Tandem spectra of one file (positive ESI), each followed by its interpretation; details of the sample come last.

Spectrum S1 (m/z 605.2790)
111.045	104	C6H7O2+
129.056	66	C6H9O3+
155.070	999
156.076	85
173.081	423	C8H13O4+
217.111	463
358.914	53
389.190	67
389.899	55
396.729	59
Annotation: Tentative composition C28H45O14+. It comes off at 5 s.

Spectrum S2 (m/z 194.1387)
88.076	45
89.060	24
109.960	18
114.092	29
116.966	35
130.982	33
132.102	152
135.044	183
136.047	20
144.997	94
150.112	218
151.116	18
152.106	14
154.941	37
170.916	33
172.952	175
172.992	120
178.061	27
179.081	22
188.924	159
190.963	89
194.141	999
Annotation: Small ions: 150.112 C6H16NO3+, 89.060 C4H9O2+, 88.076 C4H10NO+. It comes off at 18 s.

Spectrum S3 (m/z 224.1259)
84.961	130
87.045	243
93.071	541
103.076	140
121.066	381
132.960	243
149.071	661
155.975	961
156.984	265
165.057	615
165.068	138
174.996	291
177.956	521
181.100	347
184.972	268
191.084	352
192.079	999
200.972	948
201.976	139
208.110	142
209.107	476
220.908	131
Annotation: Small ions: 103.076 C5H11O2+, 87.045 C4H7O2+. It comes off at 34 s.

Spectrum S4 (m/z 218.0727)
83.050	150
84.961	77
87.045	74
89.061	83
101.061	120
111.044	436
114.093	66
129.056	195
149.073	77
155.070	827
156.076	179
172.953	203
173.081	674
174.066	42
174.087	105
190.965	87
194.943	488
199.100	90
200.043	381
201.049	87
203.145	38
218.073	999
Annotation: No confident match or formula. It comes off at 35 s.

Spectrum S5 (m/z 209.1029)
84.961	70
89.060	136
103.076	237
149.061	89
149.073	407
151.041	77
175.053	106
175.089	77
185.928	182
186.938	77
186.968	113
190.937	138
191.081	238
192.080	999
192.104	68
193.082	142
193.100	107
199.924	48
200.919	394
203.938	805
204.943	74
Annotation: The ion is C9H13N4O2+. This scan alone may not settle the call. Some main peaks are unassigned, so the spectrum may be mixed. It comes off at 61 s.

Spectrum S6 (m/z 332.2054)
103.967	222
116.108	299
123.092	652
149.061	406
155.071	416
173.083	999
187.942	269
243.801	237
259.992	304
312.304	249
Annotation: Small ions: 123.092 C7H11N2+, 116.108 C6H14NO+. It comes off at 102 s.

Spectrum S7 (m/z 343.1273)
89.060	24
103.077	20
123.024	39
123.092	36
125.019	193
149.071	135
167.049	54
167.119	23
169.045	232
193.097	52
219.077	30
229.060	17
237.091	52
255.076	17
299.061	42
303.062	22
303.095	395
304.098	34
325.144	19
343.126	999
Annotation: Small ions: 123.092 C7H11N2+, 89.060 C4H9O2+. It comes off at 168 s.

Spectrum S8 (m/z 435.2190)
155.070	17
156.074	9
293.137	14
337.127	62
389.214	25	C17H34NaO8+ loss of CH2O2
435.220	999	C18H36NaO10+ (precursor)
Annotation: Likely formula C18H36O10 ([M+Na]+, ion C18H36NaO10+). This ion alone may not settle the call. It comes off at 169 s.

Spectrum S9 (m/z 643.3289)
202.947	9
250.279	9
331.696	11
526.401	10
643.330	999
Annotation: The ion is C27H56KO14+. This ion alone may not settle the call. It comes off at 176 s.

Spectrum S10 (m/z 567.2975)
521.294	23	C33H37N4O2+ loss of CH2O2
522.305	7
567.298	999	C34H39N4O4+ (precursor)
Annotation: Tentative composition C34H39N4O4+. This scan alone may not settle the call. It comes off at 188 s.
Candidates for C34H38N4O4 [M+H]+, with the chance of each: CCC1=C(C)c2cc3[nH]c(cc4nc(cc5[nH]c(cc1n2)c(C)c5CCC(=O)O)C(CCOC=O)=C4C)c(C)c3CC: 0.28 | none of these: 0.72

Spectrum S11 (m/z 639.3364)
87.045	13	C4H7O2+
89.061	6	C4H9O2+
103.076	23	C5H11O2+
147.103	6	C7H15O3+
639.335	999	C28H56KO13+ (precursor)
Annotation: [M+K]+ of C28H56O13; best candidate, uncertain: C=CCOCCOCCOCCOCCOCCOCCOCCOCCOCCOCCOCCOCCOC. Class: Organooxygen compounds. This ion alone may not settle the call. It comes off at 220 s.

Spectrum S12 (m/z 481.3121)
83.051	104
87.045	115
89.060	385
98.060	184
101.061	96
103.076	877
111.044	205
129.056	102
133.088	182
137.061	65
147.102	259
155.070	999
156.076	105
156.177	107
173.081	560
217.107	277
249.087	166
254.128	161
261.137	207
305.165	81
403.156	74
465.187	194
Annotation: Small ions: 89.060 C4H9O2+, 87.045 C4H7O2+, 83.051 C5H7O+. Often a marker: 89.060 (polyethylene glycol unit); isomers are possible. It comes off at 228 s.

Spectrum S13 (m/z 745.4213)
83.050	56	C5H7O+
87.045	112	C4H7O2+
89.060	598	C4H9O2+
109.066	65	C7H9O+
111.044	166	C6H7O2+
129.056	81
133.086	298
137.061	90
155.070	999
156.076	65
173.081	551	C8H13O4+
174.086	57
181.088	68
199.099	90
217.107	278	C10H17O5+
261.137	269
305.161	107	C14H25O7+
Annotation: Tentative composition C34H65O17+. It comes off at 231 s.

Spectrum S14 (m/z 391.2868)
89.060	91
111.044	79	C6H7O2+
149.023	999	C8H5O3+
150.027	99
155.070	204
167.034	119	C8H7O4+
173.081	109	C8H13O4+
217.107	103
219.076	217
Annotation: Tentative composition C24H39O4+. Class: Benzene and substituted derivatives. It comes off at 238 s.

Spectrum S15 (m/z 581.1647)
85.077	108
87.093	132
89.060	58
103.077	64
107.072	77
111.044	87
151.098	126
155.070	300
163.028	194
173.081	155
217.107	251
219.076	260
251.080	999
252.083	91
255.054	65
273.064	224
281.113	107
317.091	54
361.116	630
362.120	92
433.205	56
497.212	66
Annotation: Small ions: 89.060 C4H9O2+, 87.093 C4H11N2+, 85.077 C4H9N2+. It comes off at 241 s.

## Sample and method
Sample origin: Homo sapiens
Mass spectrometer: Q Exactive
Preparation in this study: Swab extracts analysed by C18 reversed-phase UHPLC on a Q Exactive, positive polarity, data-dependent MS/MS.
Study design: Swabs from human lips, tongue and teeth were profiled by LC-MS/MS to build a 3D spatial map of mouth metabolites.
Material: mouth swab
Method: C18 RP-UHPLC, Q Exactive, positive mode
Title: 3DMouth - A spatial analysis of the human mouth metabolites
